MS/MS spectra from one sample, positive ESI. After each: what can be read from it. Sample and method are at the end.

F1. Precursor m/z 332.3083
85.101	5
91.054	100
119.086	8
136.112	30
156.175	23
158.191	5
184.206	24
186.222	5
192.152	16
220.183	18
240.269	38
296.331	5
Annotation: Fragments with one fitting formula: 158.191 C10H24N+, 156.175 C10H22N+, 119.086 C9H11+, 91.054 C7H7+, 85.101 C6H13+. Commonly read as 91.054 (benzyl or tropylium), though other structures fit. Tentative formulas, best first: C20H43ClN+ (score 0.10, explains 95%). RT = 10.8 min

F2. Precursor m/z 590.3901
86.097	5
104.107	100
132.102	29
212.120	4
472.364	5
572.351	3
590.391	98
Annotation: Tentative formulas, best first: C30H56NO10+ (score 0.64, explains 94%). If C30H56NO10+: fragments: 472.364 C26H50NO6+, 132.102 C6H14NO2+, 104.107 C5H14NO+, 86.097 C5H12N+. RT = 10.8 min

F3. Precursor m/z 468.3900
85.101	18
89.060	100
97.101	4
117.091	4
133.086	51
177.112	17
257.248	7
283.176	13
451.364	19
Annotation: C24H54NO7+; most likely C24H50O7 as [M+NH4]+. No structure assigned. Likely class: Organooxygen compounds. RT = 10.9 min.
Possible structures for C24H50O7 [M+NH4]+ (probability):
- Hexaethylene glycol monododecyl ether, CCCCCCCCCCCCOCCOCCOCCOCCOCCOCCO (0.38)
- CCCCCCCCCCC(C)OCCOCCOCCOCCOCCOCCO (in silico) (0.05)
- not listed (0.57)
Peak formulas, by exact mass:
- m/z 451.364 C24H51O7+
- m/z 283.176 C12H27O7+
- m/z 257.248 C16H33O2+
- m/z 97.101 C7H13+
- m/z 85.101 C6H13+

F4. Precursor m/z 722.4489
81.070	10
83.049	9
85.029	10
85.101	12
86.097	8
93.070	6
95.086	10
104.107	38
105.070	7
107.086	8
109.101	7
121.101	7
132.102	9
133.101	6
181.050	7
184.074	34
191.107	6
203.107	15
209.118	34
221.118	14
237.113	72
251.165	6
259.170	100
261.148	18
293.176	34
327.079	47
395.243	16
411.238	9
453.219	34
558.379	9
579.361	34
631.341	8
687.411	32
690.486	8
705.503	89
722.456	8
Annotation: Neutral losses: H2O + NH3 to 687.411. Fragments with one fitting formula: 133.101 C10H13+, 132.102 C6H14NO2+, 121.101 C9H13+, 109.101 C8H13+, 107.086 C8H11+, 105.070 C8H9+, 104.107 C5H14NO+, 95.086 C7H11+, 93.070 C7H9+, 86.097 C5H12N+, 85.101 C6H13+, 85.029 C4H5O2+, 83.049 C5H7O+, 81.070 C6H9+. Commonly read as 104.107 (choline), though other structures fit. RT = 10.8 min

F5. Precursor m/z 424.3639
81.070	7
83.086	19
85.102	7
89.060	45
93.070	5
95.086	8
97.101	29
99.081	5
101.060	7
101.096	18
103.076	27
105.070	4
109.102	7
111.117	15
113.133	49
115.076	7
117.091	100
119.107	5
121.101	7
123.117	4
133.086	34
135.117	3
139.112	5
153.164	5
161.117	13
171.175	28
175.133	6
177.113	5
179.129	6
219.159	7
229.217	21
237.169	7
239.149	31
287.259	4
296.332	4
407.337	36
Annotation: [M+NH4]+ of C22H46O6; probably Laureth-5, CCCCCCCCCCCCOCCOCCOCCOCCOCCO or a near isomer. Likely class: Organooxygen compounds. RT = 10.8 min.
Possible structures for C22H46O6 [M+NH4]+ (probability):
- Laureth-5, CCCCCCCCCCCCOCCOCCOCCOCCOCCO (0.25)
- not listed (0.75)
Peak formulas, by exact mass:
- m/z 407.337 C22H47O6+
- m/z 239.149 C10H23O6+
- m/z 237.169 C11H25O5+
- m/z 229.217 C14H29O2+
- m/z 219.159 C11H23O4+
- m/z 179.129 C8H19O4+
- m/z 175.133 C9H19O3+
- m/z 171.175 C11H23O+
- m/z 161.117 C8H17O3+
- m/z 153.164 C11H21+
- m/z 139.112 C9H15O+
- m/z 123.117 C9H15+
- m/z 121.101 C9H13+
- m/z 119.107 C6H15O2+
- m/z 117.091 C6H13O2+
- m/z 115.076 C6H11O2+
- m/z 113.133 C8H17+
- m/z 111.117 C8H15+
- m/z 109.102 C8H13+
- m/z 103.076 C5H11O2+
- m/z 101.096 C6H13O+
- m/z 101.060 C5H9O2+
- m/z 99.081 C6H11O+
- m/z 97.101 C7H13+
- m/z 95.086 C7H11+
- m/z 93.070 C7H9+
- m/z 85.102 C6H13+
- m/z 83.086 C6H11+
- m/z 81.070 C6H9+

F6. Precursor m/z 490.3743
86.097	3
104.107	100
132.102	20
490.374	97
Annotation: [M+H]+ of C26H51NO7; probably LDGCC 16:0, CCCCCCCCCCCCCCCC(=O)OCC(O)COC(OCC[N+](C)(C)C)C(=O)[O-] or a near isomer. RT = 10.9 min.
Possible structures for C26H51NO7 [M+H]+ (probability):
- LDGCC 16:0, CCCCCCCCCCCCCCCC(=O)OCC(O)COC(OCC[N+](C)(C)C)C(=O)[O-] (0.84)
- not listed (0.16)
Peak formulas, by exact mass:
- m/z 490.374 C26H52NO7+ precursor
- m/z 132.102 C6H14NO2+
- m/z 104.107 C5H14NO+

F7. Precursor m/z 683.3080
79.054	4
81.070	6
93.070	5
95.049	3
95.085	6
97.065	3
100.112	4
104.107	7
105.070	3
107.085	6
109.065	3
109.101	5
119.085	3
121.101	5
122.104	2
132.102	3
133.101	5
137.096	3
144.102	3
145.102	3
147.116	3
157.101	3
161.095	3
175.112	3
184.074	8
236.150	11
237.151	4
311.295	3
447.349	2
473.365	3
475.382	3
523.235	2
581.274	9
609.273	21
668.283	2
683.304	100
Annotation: Fragments with one fitting formula: 144.102 C7H14NO2+, 137.096 C9H13O+, 133.101 C10H13+, 121.101 C9H13+, 119.085 C9H11+, 109.101 C8H13+, 109.065 C7H9O+, 107.085 C8H11+, 105.070 C8H9+, 104.107 C5H14NO+, 100.112 C6H14N+, 97.065 C6H9O+, 95.085 C7H11+, 95.049 C6H7O+, 93.070 C7H9+, 81.070 C6H9+, 79.054 C6H7+. Commonly read as 104.107 (choline), though other structures fit. RT = 10.8 min

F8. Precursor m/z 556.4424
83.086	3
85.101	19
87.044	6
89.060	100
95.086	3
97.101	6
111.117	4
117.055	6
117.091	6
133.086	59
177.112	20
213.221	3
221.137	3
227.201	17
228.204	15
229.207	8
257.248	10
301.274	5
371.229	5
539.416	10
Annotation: Tentatively Octaethylene glycol monododecyl ether, CCCCCCCCCCCCOCCOCCOCCOCCOCCOCCOCCOCCO or a related isomer (C28H58O9, [M+NH4]+). Likely class: Organooxygen compounds. RT = 10.9 min.
Possible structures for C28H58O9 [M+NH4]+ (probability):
- Octaethylene glycol monododecyl ether, CCCCCCCCCCCCOCCOCCOCCOCCOCCOCCOCCOCCO (0.57)
- not listed (0.43)
Peak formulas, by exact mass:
- m/z 539.416 C28H59O9+
- m/z 371.229 C16H35O9+
- m/z 301.274 C18H37O3+
- m/z 257.248 C16H33O2+
- m/z 227.201 C14H27O2+
- m/z 177.112 C8H17O4+
- m/z 133.086 C6H13O3+
- m/z 117.091 C6H13O2+
- m/z 117.055 C5H9O3+
- m/z 97.101 C7H13+
- m/z 89.060 C4H9O2+
- m/z 87.044 C4H7O2+
- m/z 85.101 C6H13+

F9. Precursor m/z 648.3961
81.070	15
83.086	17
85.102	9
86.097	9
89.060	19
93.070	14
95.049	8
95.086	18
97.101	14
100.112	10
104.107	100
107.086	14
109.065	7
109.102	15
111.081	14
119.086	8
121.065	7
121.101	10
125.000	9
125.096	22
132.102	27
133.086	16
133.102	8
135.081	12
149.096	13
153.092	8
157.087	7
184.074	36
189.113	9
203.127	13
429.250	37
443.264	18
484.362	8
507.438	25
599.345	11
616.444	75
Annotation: Fragments with one fitting formula: 157.087 C8H13O3+, 153.092 C9H13O2+, 149.096 C10H13O+, 135.081 C9H11O+, 133.102 C10H13+, 133.086 C6H13O3+, 132.102 C6H14NO2+, 125.096 C8H13O+, 121.101 C9H13+, 121.065 C8H9O+, 119.086 C9H11+, 111.081 C7H11O+, 109.102 C8H13+, 109.065 C7H9O+, 107.086 C8H11+, 104.107 C5H14NO+, 100.112 C6H14N+, 97.101 C7H13+, 95.086 C7H11+, 95.049 C6H7O+, 93.070 C7H9+, 89.060 C4H9O2+, 86.097 C5H12N+, 85.102 C6H13+, 83.086 C6H11+, 81.070 C6H9+. Commonly read as 133.086 (polyethylene glycol unit), 104.107 (choline), 89.060 (polyethylene glycol unit), though other structures fit. RT = 10.8 min

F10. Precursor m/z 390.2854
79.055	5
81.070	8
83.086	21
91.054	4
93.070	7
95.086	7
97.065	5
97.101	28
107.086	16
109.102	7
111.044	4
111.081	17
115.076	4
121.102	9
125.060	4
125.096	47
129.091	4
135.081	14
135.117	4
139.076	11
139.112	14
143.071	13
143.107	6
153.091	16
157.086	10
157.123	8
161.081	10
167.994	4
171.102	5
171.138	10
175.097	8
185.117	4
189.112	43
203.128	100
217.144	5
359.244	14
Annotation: C20H40NO6+; most likely C20H36O6 as [M+NH4]+. No structure assigned. RT = 10.8 min.
Peak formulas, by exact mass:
- m/z 359.244 C19H35O6+
- m/z 217.144 C11H21O4+
- m/z 203.128 C10H19O4+
- m/z 189.112 C9H17O4+
- m/z 175.097 C8H15O4+
- m/z 171.138 C10H19O2+
- m/z 171.102 C9H15O3+
- m/z 161.081 C7H13O4+
- m/z 157.123 C9H17O2+
- m/z 157.086 C8H13O3+
- m/z 153.091 C9H13O2+
- m/z 143.107 C8H15O2+
- m/z 143.071 C7H11O3+
- m/z 139.112 C9H15O+
- m/z 139.076 C8H11O2+
- m/z 135.117 C10H15+
- m/z 135.081 C9H11O+
- m/z 125.096 C8H13O+
- m/z 125.060 C7H9O2+
- m/z 121.102 C9H13+
- m/z 115.076 C6H11O2+
- m/z 111.081 C7H11O+
- m/z 111.044 C6H7O2+
- m/z 109.102 C8H13+
- m/z 107.086 C8H11+
- m/z 97.101 C7H13+
- m/z 97.065 C6H9O+
- m/z 95.086 C7H11+
- m/z 93.070 C7H9+
- m/z 91.054 C7H7+
- m/z 83.086 C6H11+
- m/z 81.070 C6H9+
- m/z 79.055 C6H7+

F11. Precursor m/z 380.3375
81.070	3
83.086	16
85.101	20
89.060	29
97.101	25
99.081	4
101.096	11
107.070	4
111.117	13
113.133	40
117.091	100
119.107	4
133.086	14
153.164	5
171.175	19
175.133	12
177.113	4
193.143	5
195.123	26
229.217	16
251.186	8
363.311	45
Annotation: [M+NH4]+ of C20H42O5; probably 3,6,9,12-Tetraoxatetracosan-1-ol, CCCCCCCCCCCCOCCOCCOCCOCCO or a near isomer. Likely class: Organooxygen compounds. RT = 10.9 min.
Possible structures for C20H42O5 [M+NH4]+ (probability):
- 3,6,9,12-Tetraoxatetracosan-1-ol, CCCCCCCCCCCCOCCOCCOCCOCCO (0.42)
- CCCCCCCCOCC(C)OCC(C)OCC(C)OCC(C)O (0.05)
- not listed (0.53)
Peak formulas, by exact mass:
- m/z 363.311 C20H43O5+
- m/z 251.186 C12H27O5+
- m/z 195.123 C8H19O5+
- m/z 193.143 C9H21O4+
- m/z 175.133 C9H19O3+
- m/z 171.175 C11H23O+
- m/z 153.164 C11H21+
- m/z 119.107 C6H15O2+
- m/z 117.091 C6H13O2+
- m/z 113.133 C8H17+
- m/z 111.117 C8H15+
- m/z 107.070 C4H11O3+
- m/z 101.096 C6H13O+
- m/z 99.081 C6H11O+
- m/z 97.101 C7H13+
- m/z 85.101 C6H13+
- m/z 83.086 C6H11+

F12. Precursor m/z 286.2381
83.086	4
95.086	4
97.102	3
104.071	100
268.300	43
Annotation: C16H32NO3+; most likely C16H31NO3 as [M+H]+. No structure assigned. RT = 10.7 min.
Peak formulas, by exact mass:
- m/z 104.071 C4H10NO2+
- m/z 95.086 C7H11+

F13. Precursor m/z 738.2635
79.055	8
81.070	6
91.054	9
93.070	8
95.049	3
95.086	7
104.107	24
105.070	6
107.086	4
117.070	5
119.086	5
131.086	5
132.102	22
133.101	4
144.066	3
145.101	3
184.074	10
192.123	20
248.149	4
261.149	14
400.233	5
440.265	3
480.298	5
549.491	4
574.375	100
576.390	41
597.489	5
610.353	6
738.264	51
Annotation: Fragments with one fitting formula: 132.102 C6H14NO2+, 131.086 C10H11+, 119.086 C9H11+, 105.070 C8H9+, 104.107 C5H14NO+, 95.086 C7H11+, 93.070 C7H9+, 91.054 C7H7+, 81.070 C6H9+, 79.055 C6H7+. Commonly read as 104.107 (choline), though other structures fit. RT = 10.8 min

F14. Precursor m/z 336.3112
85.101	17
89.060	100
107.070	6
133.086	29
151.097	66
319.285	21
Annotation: [M+NH4]+ of C18H38O4; probably Triethylene Glycol Monododecyl Ether, CCCCCCCCCCCCOCCOCCOCCO or a near isomer. Likely class: Organooxygen compounds. RT = 10.9 min.
Possible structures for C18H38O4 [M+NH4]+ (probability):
- Triethylene Glycol Monododecyl Ether, CCCCCCCCCCCCOCCOCCOCCO (0.72)
- 2-[2-[2-(10-methylundecoxy)ethoxy]ethoxy]ethanol, CC(C)CCCCCCCCCOCCOCCOCCO (0.06)
- 2-[2-[2-(3-methylundecoxy)ethoxy]ethoxy]ethanol, CCCCCCCCC(C)CCOCCOCCOCCO (0.05)
- 2-[2-[2-(9-methylundecoxy)ethoxy]ethoxy]ethanol, CCC(C)CCCCCCCCOCCOCCOCCO (0.04)
- 2-[2-[2-(5-methylundecoxy)ethoxy]ethoxy]ethanol, CCCCCCC(C)CCCCOCCOCCOCCO (0.03)
- not listed (0.10)
Peak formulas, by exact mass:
- m/z 319.285 C18H39O4+
- m/z 151.097 C6H15O4+
- m/z 107.070 C4H11O3+
- m/z 85.101 C6H13+

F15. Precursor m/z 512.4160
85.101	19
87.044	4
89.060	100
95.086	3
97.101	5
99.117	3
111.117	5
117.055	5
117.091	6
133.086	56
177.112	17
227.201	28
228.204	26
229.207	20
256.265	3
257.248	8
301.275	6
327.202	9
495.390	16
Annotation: Tentatively Dodecylheptaglycol, CCCCCCCCCCCCOCCOCCOCCOCCOCCOCCOCCO or a related isomer (C26H54O8, [M+NH4]+). Likely class: Organooxygen compounds. RT = 10.9 min.
Possible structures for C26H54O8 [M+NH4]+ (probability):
- Dodecylheptaglycol, CCCCCCCCCCCCOCCOCCOCCOCCOCCOCCOCCO (0.68)
- not listed (0.32)
Peak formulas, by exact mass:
- m/z 495.390 C26H55O8+
- m/z 327.202 C14H31O8+
- m/z 257.248 C16H33O2+
- m/z 227.201 C14H27O2+
- m/z 177.112 C8H17O4+
- m/z 133.086 C6H13O3+
- m/z 117.091 C6H13O2+
- m/z 117.055 C5H9O3+
- m/z 111.117 C8H15+
- m/z 97.101 C7H13+
- m/z 89.060 C4H9O2+
- m/z 87.044 C4H7O2+
- m/z 85.101 C6H13+

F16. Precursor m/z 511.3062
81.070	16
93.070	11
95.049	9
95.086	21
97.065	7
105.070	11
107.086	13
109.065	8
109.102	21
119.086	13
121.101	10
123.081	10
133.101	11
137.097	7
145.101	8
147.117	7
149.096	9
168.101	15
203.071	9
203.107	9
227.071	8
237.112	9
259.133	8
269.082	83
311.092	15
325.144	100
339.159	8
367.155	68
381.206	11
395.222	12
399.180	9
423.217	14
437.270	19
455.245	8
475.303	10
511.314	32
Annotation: Ion formula probably C31H43O6+. RT = 11.0 min.
Peak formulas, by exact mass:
- m/z 437.270 C28H37O4+
- m/z 423.217 C26H31O5+
- m/z 395.222 C25H31O4+
- m/z 381.206 C24H29O4+
- m/z 367.155 C22H23O5+
- m/z 339.159 C21H23O4+
- m/z 325.144 C20H21O4+
- m/z 311.092 C18H15O5+
- m/z 269.082 C16H13O4+
- m/z 259.133 C16H19O3+
- m/z 237.112 C13H17O4+
- m/z 227.071 C14H11O3+
- m/z 203.107 C13H15O2+
- m/z 203.071 C12H11O3+
- m/z 149.096 C10H13O+
- m/z 147.117 C11H15+
- m/z 145.101 C11H13+
- m/z 137.097 C9H13O+
- m/z 133.101 C10H13+
- m/z 123.081 C8H11O+
- m/z 121.101 C9H13+
- m/z 119.086 C9H11+
- m/z 109.102 C8H13+
- m/z 109.065 C7H9O+
- m/z 107.086 C8H11+
- m/z 105.070 C8H9+
- m/z 97.065 C6H9O+
- m/z 95.086 C7H11+
- m/z 95.049 C6H7O+
- m/z 93.070 C7H9+
- m/z 81.070 C6H9+

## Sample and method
Source given for the study: environmental samples
MS platform: Q Exactive
Material: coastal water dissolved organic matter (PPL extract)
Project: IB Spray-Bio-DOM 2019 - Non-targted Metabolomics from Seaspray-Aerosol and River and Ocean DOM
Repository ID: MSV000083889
